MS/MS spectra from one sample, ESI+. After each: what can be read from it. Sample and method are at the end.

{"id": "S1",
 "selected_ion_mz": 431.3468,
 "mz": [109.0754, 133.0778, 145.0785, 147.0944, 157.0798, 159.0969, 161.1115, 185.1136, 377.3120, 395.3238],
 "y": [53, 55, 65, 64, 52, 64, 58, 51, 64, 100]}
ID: Mass differences fit 2 H2O to 395.3238. No formula scored well. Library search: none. It comes off at 295 s.

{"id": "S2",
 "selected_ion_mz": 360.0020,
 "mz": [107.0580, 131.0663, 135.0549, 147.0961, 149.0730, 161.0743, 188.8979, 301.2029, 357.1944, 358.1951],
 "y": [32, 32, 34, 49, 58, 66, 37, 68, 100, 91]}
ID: By mass alone: 135.0549 C7H7N2O+. No formula scored well. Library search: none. It comes off at 124 s.

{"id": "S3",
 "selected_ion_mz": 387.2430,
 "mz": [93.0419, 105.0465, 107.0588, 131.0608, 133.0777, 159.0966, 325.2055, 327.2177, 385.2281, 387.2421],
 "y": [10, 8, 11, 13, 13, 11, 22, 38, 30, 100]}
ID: By mass alone: 131.0608 C8H7N2+. No formula scored well. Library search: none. It comes off at 295 s.

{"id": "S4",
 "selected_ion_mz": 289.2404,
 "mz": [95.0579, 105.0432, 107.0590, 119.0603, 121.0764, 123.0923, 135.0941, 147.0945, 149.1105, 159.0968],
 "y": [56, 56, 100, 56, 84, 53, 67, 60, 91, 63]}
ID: By mass alone: 121.0764 C7H9N2+, 119.0603 C7H7N2+. No formula scored well. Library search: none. It comes off at 323 s.

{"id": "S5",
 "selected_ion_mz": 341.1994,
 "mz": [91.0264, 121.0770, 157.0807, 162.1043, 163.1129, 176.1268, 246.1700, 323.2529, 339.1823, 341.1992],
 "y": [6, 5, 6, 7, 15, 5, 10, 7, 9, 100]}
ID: No formula scored well. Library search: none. It comes off at 115 s.

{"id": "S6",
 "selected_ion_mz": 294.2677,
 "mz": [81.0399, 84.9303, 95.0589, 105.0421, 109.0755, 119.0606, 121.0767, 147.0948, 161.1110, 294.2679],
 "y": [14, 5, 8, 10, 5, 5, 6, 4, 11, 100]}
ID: No formula scored well. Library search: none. It comes off at 136 s.

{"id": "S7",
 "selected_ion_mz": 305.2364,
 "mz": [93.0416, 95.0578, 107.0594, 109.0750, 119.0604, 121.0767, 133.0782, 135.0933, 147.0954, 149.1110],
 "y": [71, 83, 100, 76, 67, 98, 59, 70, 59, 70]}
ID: No formula scored well. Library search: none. It comes off at 272 s.

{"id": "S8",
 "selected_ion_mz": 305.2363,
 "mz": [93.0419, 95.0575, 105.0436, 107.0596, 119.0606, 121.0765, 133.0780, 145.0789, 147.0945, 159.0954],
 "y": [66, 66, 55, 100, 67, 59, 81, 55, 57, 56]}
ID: No formula scored well. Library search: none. It comes off at 234 s.

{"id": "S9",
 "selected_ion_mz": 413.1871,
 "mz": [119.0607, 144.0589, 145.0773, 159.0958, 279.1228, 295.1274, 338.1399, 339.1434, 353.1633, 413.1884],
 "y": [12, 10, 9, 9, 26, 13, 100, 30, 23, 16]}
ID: By mass alone: 119.0607 C7H7N2+. No formula scored well. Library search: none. It comes off at 251 s.

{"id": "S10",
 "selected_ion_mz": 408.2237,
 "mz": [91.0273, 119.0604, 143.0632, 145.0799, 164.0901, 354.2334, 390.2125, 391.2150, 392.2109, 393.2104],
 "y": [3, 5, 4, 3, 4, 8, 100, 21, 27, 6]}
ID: Mass differences fit H2O to 390.2125. By mass alone: 119.0604 C7H7N2+. No formula scored well. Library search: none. It comes off at 57 s.

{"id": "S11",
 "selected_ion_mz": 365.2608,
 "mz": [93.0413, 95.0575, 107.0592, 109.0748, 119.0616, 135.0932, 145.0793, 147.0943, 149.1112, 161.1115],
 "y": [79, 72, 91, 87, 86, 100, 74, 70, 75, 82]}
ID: No formula scored well. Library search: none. It comes off at 232 s.

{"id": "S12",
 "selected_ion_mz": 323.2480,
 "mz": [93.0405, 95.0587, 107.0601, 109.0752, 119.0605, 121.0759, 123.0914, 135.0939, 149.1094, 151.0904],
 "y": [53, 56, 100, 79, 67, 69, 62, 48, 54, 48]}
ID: By mass alone: 123.0914 C7H11N2+, 121.0759 C7H9N2+, 119.0605 C7H7N2+, 107.0601 C6H7N2+. No formula scored well. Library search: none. It comes off at 229 s.

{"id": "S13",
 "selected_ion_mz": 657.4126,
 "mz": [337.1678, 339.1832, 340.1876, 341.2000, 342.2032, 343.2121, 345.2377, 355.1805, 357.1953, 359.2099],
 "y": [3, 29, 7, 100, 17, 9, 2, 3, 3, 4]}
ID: Ranked ion formulas (unconfirmed): C37H57N2O8+ (score 0.25, explains 100%). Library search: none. It comes off at 293 s.

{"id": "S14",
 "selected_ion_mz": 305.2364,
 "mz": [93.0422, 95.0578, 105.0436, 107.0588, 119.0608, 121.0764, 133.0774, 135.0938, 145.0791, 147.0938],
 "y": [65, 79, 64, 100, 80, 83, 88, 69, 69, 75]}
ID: No formula scored well. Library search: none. It comes off at 202 s.

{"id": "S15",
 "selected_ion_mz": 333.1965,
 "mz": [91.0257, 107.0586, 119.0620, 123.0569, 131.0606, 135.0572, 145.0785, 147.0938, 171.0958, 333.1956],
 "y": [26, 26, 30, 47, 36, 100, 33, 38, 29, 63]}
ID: By mass alone: 131.0606 C8H7N2+. No formula scored well. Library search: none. It comes off at 169 s.

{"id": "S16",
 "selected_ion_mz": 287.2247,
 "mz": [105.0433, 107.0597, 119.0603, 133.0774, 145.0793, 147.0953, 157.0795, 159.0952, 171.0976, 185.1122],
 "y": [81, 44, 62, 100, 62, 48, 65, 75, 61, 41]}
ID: By mass alone: 119.0603 C7H7N2+. No formula scored well. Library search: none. It comes off at 216 s.

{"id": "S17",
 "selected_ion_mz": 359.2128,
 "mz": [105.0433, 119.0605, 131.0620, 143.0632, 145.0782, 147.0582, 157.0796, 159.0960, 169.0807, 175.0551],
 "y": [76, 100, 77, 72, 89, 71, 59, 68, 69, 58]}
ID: By mass alone: 119.0605 C7H7N2+. No formula scored well. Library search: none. It comes off at 279 s.

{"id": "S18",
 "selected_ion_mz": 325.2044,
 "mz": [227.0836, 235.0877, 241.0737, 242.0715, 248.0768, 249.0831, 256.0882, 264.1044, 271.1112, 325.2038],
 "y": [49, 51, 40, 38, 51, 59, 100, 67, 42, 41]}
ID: No formula scored well. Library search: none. It comes off at 261 s.

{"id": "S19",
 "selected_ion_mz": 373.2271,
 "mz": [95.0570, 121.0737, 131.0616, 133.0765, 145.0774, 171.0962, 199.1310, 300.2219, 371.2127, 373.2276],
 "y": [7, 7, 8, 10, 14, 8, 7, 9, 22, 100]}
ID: By mass alone: 133.0765 C8H9N2+. No formula scored well. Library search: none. It comes off at 278 s.

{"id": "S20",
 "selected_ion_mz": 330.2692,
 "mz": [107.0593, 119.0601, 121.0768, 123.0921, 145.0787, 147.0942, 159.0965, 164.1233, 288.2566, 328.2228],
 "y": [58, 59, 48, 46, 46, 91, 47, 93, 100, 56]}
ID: By mass alone: 123.0921 C7H11N2+, 119.0601 C7H7N2+. No formula scored well. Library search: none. It comes off at 313 s.

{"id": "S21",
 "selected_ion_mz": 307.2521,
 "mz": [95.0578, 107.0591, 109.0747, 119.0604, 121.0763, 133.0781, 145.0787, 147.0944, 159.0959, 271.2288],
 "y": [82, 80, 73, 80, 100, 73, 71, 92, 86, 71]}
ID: No formula scored well. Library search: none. It comes off at 313 s.

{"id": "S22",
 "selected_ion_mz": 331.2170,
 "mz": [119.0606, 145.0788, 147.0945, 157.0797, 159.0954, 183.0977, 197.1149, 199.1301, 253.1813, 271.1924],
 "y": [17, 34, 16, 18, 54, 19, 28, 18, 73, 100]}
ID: By mass alone: 119.0606 C7H7N2+. No formula scored well. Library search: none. It comes off at 370 s.

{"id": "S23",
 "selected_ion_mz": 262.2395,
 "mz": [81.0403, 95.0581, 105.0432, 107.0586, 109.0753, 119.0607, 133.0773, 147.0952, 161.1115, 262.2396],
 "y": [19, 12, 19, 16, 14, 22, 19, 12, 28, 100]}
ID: No formula scored well. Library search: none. It comes off at 204 s.

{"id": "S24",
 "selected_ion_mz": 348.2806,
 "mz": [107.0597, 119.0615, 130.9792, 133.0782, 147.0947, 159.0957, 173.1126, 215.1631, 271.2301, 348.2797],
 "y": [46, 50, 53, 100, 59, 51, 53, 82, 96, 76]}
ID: No formula scored well. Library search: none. It comes off at 316 s.

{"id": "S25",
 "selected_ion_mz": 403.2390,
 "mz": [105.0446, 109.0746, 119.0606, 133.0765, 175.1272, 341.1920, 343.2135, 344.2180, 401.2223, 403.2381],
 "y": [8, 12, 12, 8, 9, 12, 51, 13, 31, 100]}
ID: By mass alone: 133.0765 C8H9N2+, 119.0606 C7H7N2+, 105.0446 C6H5N2+. No formula scored well. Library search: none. It comes off at 242 s.

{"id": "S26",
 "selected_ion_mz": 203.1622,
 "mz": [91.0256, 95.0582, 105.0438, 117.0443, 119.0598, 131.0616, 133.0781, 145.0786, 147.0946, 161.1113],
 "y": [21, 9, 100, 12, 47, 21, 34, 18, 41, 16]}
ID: No formula scored well. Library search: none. It comes off at 328 s.

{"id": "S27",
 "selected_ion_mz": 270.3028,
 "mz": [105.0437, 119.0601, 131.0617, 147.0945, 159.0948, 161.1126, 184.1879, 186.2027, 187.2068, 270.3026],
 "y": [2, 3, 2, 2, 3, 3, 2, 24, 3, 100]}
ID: No formula scored well. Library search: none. It comes off at 296 s.

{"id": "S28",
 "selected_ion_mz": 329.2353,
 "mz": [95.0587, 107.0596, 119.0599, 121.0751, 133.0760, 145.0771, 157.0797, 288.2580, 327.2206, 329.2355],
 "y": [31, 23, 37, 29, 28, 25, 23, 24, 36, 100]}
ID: By mass alone: 133.0760 C8H9N2+, 119.0599 C7H7N2+. No formula scored well. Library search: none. It comes off at 330 s.

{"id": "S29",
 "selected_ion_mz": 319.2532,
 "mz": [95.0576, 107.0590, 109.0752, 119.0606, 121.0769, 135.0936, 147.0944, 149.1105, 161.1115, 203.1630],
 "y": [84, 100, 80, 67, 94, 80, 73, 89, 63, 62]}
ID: By mass alone: 119.0606 C7H7N2+. No formula scored well. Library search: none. It comes off at 365 s.

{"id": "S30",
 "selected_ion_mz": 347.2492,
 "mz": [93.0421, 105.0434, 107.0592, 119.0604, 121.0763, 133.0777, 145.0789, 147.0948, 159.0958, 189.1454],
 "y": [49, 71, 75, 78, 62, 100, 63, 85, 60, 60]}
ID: By mass alone: 121.0763 C7H9N2+, 119.0604 C7H7N2+. No formula scored well. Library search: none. It comes off at 299 s.

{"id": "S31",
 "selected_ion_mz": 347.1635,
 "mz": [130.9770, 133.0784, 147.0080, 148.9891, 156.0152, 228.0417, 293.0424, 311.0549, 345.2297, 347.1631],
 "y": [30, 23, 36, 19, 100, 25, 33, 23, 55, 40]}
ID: No formula scored well. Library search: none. It comes off at 307 s.

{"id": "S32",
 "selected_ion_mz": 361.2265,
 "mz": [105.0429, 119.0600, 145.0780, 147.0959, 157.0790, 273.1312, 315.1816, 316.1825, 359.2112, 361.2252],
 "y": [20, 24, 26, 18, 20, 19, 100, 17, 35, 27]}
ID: By mass alone: 119.0600 C7H7N2+. No formula scored well. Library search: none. It comes off at 224 s.

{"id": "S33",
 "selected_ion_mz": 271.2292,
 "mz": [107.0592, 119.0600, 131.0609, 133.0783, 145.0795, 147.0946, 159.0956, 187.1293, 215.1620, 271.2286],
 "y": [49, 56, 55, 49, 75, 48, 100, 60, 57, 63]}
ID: No formula scored well. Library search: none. It comes off at 320 s.

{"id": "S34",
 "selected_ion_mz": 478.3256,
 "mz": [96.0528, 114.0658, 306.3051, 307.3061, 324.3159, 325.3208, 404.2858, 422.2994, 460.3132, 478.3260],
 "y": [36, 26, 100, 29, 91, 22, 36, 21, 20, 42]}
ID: Mass differences fit H2O to 460.3132. By mass alone: 114.0658 C4H8N3O+. No formula scored well. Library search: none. It comes off at 368 s.

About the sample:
Sample origin: Sarcophyton glaucum
MS platform: maXis
Study design: Extracts of soft corals collected around an island in Indonesia were profiled by LC-MS/MS for molecular networking of diterpenoids such as cembranes. Samples are individual coral colonies plus reference samples, with no experimental intervention.
Method: C18 reverse phase, ESI positive, maXis
Extract: dichloromethane-methanol (1:1)
Setting: marine, 5-30 m depth
Material: soft coral, dried
Project: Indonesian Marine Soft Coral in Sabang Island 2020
Tags: Diterpenoid, Cembrane, Sabang Island
